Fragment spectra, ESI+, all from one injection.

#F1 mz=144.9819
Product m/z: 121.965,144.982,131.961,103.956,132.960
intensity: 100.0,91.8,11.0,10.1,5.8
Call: Tentative composition C5H2N2NaS+. A better scan would help confirm this. Some main peaks are unassigned, so the spectrum may be mixed. It comes off at 7.4 min.

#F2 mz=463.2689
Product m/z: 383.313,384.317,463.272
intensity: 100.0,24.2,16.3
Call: Likely 2-[2-(2-pentadecoxyethoxy)ethoxy]ethyl hydrogen sulfate, CCCCCCCCCCCCCCCOCCOCCOCCOS(=O)(=O)O or a close isomer (C21H44O7S, [M+Na]+). Likely class: Organic sulfuric acids and derivatives. It comes off at 7.1 min.
Structure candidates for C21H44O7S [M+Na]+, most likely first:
  2-[2-(2-pentadecoxyethoxy)ethoxy]ethyl hydrogen sulfate, CCCCCCCCCCCCCCCOCCOCCOCCOS(=O)(=O)O 0.71
  other 0.29
Annotated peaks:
  m/z 383.313 C21H44NaO4+ (loss of SO3)
  m/z 463.272 precursor

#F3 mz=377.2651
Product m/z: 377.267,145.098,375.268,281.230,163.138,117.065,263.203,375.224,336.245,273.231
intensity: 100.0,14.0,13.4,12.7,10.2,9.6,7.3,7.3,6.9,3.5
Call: Composition C21H38NaO4+; not identified further. This ion alone may not settle the call. It comes off at 7.1 min.

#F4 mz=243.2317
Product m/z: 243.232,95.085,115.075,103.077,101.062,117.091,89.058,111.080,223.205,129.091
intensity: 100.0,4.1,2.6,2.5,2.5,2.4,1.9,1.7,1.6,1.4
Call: Composition C15H31O2+; not identified further. It comes off at 7.3 min.

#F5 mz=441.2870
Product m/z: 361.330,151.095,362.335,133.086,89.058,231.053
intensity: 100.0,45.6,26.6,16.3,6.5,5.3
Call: Tentatively 2-[2-(2-pentadecoxyethoxy)ethoxy]ethyl hydrogen sulfate, CCCCCCCCCCCCCCCOCCOCCOCCOS(=O)(=O)O or a related isomer (C21H44O7S, [M+H]+). A better scan would help confirm this. It comes off at 7.2 min.
Structure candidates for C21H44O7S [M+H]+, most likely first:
  2-[2-(2-pentadecoxyethoxy)ethoxy]ethyl hydrogen sulfate, CCCCCCCCCCCCCCCOCCOCCOCCOS(=O)(=O)O 0.65
  other 0.35
Annotated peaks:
  m/z 89.058 C4H9O2+
  m/z 133.086 C6H13O3+
  m/z 231.053 C6H15O7S+
  m/z 361.330 C21H45O4+ (loss of SO3)

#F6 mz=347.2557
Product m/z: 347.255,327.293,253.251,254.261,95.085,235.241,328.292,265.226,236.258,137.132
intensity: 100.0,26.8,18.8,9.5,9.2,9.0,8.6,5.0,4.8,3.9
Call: Tentative composition C20H36NaO3+. This ion alone may not settle the call. It comes off at 7.6 min.

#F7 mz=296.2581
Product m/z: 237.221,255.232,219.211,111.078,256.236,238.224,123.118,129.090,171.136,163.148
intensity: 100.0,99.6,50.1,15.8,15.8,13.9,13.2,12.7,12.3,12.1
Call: Tentative composition C18H34NO2+. A better scan would help confirm this. It comes off at 7.2 min.
Annotated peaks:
  m/z 123.118 C9H15+ (loss of C9H19NO2)
  m/z 129.090 C7H13O2+ (loss of C11H21N)
  m/z 163.148 C12H19+ (loss of C6H15NO2)
  m/z 219.211 C16H27+ (loss of C2H7NO2)
  m/z 237.221 C16H29O+ (loss of C2H5NO)
  m/z 255.232 C16H31O2+ (loss of C2H3N)

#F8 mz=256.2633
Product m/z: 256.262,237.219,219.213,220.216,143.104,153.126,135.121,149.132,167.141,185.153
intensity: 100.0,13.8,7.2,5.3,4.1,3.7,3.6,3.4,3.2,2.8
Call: Tentative composition C16H34NO+. It comes off at 7.1 min.

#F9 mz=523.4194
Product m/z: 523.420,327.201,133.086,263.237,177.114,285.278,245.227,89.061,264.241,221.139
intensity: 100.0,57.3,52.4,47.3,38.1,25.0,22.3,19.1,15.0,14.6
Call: Likely formula C28H58O8 ([M+H]+, ion C28H59O8+). A better scan would help confirm this. It comes off at 7.4 min.
Structure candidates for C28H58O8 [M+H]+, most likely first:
  CCCCCCCCCCCCCCOCCOCCOCCOCCOCCOCCOCCO 0.27
  CCCCCCCCOCCOCCOCCOCCOCCOCCOCCOCCCCCC 0.04
  CC(C)(C)OCCCCCCCCCCCCOCCOCCOCCOCCOCCOCCO 0.03
  other 0.66
Annotated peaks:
  m/z 245.227 C18H29+
  m/z 263.237 C18H31O+
  m/z 285.278 C18H37O2+
  m/z 327.201 C14H31O8+ (loss of C14H28)
  m/z 523.420 precursor

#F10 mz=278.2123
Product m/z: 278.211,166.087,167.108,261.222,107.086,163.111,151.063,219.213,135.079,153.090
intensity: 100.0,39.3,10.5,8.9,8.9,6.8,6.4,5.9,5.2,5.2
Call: Tentatively 2-Ethylhexyl 4-(dimethylamino)benzoate, CCCCC(CC)COC(=O)c1ccc(N(C)C)cc1 (C17H27NO2, [M+H]+). It comes off at 7.2 min.
Structure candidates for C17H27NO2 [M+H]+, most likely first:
  2-Ethylhexyl 4-(dimethylamino)benzoate, CCCCC(CC)COC(=O)c1ccc(N(C)C)cc1 0.62
  octyl 4-(dimethylamino)benzoate, CCCCCCCCOC(=O)c1ccc(N(C)C)cc1 0.04
  other 0.34
Annotated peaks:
  m/z 107.086 C8H11+ (loss of C9H17NO2)
  m/z 153.090 C9H13O2+ (loss of C8H15N)
  m/z 163.111 C11H15O+ (loss of C6H13NO)
  m/z 166.087 C9H12NO2+ (loss of C8H16)
  m/z 167.108 C10H15O2+ (loss of C7H13N)
  m/z 278.211 precursor

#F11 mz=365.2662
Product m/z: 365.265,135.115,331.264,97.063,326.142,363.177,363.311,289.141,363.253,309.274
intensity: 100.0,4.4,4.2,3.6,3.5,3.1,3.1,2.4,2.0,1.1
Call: Tentative composition C20H38NaO4+. A better scan would help confirm this. It comes off at 7.1 min.

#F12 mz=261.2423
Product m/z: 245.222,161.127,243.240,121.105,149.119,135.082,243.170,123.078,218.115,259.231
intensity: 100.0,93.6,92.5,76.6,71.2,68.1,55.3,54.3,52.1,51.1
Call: Tentative composition C15H33O3+. A better scan would help confirm this. Some main peaks are unassigned, so the spectrum may be mixed. It comes off at 7.4 min.

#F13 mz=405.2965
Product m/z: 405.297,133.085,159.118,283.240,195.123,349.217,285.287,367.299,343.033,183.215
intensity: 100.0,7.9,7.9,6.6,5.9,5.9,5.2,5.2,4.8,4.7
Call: Tentative composition C23H42NaO4+. This ion alone may not settle the call. It comes off at 7.6 min.

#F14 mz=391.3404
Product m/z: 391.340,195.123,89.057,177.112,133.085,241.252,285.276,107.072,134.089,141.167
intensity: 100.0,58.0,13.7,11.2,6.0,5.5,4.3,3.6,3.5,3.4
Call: Likely formula C22H46O5 ([M+H]+, ion C22H47O5+). Likely class: Organooxygen compounds. A better scan would help confirm this. It comes off at 7.4 min.
Structure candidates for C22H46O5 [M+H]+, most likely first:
  2-[2-[2-(2-tetradecoxyethoxy)ethoxy]ethoxy]ethanol, CCCCCCCCCCCCCCOCCOCCOCCOCCO 0.47
  other 0.53
Annotated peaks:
  m/z 195.123 C8H19O5+ (loss of C14H28)
  m/z 241.252 C16H33O+ (loss of C6H14O4)
  m/z 391.340 precursor

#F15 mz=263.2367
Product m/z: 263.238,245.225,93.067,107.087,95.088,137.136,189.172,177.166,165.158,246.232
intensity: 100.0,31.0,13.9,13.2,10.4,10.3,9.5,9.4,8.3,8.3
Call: Composition C18H31O+; not identified further. It comes off at 7.5 min.

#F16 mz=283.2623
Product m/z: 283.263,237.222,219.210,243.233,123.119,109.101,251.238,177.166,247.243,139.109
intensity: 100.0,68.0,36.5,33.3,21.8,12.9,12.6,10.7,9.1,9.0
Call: Probably FA 16:1 ethyl ester, C18H34O2, as [M+H]+. It comes off at 7.2 min.
Annotated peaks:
  m/z 109.101 C8H13+ (loss of C10H22O2)
  m/z 219.210 C16H27+ (loss of C2H8O2)
  m/z 237.222 C16H29O+ (loss of C2H6O)
  m/z 243.233 C15H31O2+ (loss of C3H4)
  m/z 247.243 C18H31+ (loss of 2 H2O)
  m/z 251.238 C17H31O+ (loss of CH4O)
  m/z 283.263 precursor

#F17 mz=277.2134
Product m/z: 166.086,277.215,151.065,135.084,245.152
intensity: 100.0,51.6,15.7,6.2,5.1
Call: Tentative composition C18H29O2+. A better scan would help confirm this. Some main peaks are unassigned, so the spectrum may be mixed. It comes off at 7.2 min.

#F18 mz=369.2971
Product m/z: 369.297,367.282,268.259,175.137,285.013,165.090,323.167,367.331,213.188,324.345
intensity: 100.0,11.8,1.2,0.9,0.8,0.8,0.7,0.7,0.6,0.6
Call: Tentative composition C22H41O4+. A better scan would help confirm this. It comes off at 7.4 min.

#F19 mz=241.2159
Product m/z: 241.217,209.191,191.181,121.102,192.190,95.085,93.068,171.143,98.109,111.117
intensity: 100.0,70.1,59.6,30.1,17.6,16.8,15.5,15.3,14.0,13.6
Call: Tentative composition C15H29O2+. A better scan would help confirm this. It comes off at 7.6 min.

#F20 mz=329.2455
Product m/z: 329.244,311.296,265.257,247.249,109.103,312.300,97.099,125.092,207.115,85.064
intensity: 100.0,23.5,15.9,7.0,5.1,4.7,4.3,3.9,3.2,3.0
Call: Composition C20H34NaO2+; not identified further. This ion alone may not settle the call. It comes off at 7.6 min.

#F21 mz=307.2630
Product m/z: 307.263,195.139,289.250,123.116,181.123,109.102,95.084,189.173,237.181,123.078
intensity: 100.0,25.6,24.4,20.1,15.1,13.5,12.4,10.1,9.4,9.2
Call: Composition C20H35O2+; not identified further. It comes off at 7.6 min.

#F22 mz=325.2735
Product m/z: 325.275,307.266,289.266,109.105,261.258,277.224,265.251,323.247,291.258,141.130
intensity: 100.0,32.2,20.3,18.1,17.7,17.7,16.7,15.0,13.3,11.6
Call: Tentative composition C20H37O3+. It comes off at 7.2 min.

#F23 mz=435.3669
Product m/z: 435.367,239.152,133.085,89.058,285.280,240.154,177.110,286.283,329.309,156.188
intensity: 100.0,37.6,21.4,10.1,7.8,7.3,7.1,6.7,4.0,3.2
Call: Likely formula C24H50O6 ([M+H]+, ion C24H51O6+). It comes off at 7.4 min.

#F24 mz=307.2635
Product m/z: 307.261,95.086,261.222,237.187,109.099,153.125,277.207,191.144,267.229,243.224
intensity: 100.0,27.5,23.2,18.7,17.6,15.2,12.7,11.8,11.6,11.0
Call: Likely formula C20H34O2 ([M+H]+, ion C20H35O2+). It comes off at 7.1 min.

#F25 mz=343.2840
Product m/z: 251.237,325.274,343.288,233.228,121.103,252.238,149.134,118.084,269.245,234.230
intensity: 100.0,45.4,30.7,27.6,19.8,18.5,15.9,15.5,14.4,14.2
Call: A weak lead: MG 17:1, C20H38O4, [M+H]+. A better scan would help confirm this. It comes off at 7.1 min.
Annotated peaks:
  m/z 233.228 C17H29+ (loss of C3H10O4)
  m/z 251.237 C17H31O+ (loss of C3H8O3)
  m/z 269.245 C17H33O2+ (loss of C3H6O2)
  m/z 325.274 C20H37O3+ (loss of H2O)

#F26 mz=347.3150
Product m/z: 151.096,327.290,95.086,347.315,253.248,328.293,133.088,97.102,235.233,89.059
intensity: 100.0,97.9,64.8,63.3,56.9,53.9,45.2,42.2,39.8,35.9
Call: Tentative composition C20H43O4+. A better scan would help confirm this. It comes off at 7.4 min.

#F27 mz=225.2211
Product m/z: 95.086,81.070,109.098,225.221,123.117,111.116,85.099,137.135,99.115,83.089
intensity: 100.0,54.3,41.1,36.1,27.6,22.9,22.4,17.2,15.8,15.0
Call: Composition C15H29O+; not identified further. A better scan would help confirm this. It comes off at 7.3 min.
Annotated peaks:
  m/z 81.070 C6H9+ (loss of C9H20O)
  m/z 95.086 C7H11+ (loss of C8H18O)
  m/z 111.116 C8H15+ (loss of C7H14O)
  m/z 123.117 C9H15+ (loss of C6H14O)
  m/z 225.221 precursor

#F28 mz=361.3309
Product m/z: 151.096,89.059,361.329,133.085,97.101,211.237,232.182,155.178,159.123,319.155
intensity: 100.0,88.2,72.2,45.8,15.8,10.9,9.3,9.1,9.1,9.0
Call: Tentatively 2-[2-(2-pentadecoxyethoxy)ethoxy]ethanol, CCCCCCCCCCCCCCCOCCOCCOCCO or a related isomer (C21H44O4, [M+H]+). Likely class: Organooxygen compounds. It comes off at 7.2 min.
Structure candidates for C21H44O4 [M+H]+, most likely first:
  2-[2-(2-pentadecoxyethoxy)ethoxy]ethanol, CCCCCCCCCCCCCCCOCCOCCOCCO 0.68
  1-[2-[2-(2-heptoxyethoxy)ethoxy]ethoxy]octane, CCCCCCCCOCCOCCOCCOCCCCCCC 0.04
  1-[2-[2-(2-pentoxyethoxy)ethoxy]ethoxy]decane, CCCCCCCCCCOCCOCCOCCOCCCCC 0.03
  other 0.25
Annotated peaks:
  m/z 97.101 C7H13+
  m/z 151.096 C6H15O4+
  m/z 361.329 precursor

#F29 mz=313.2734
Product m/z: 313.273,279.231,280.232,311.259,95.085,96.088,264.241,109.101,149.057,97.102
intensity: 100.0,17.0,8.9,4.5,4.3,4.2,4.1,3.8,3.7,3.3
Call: Tentative composition C19H37O3+. It comes off at 7.2 min.

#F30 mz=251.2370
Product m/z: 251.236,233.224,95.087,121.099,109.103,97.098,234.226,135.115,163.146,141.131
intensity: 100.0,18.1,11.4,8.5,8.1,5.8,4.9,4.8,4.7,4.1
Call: Likely formula C17H30O ([M+H]+, ion C17H31O+). It comes off at 7.5 min.

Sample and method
Species: Homo sapiens
Mass spectrometer: maXis
Preparation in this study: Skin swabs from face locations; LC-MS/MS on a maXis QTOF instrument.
This injection: time: day 14, 0 hours after use; treatment: Colgate facial cleanser; material: facial skin swab
Project: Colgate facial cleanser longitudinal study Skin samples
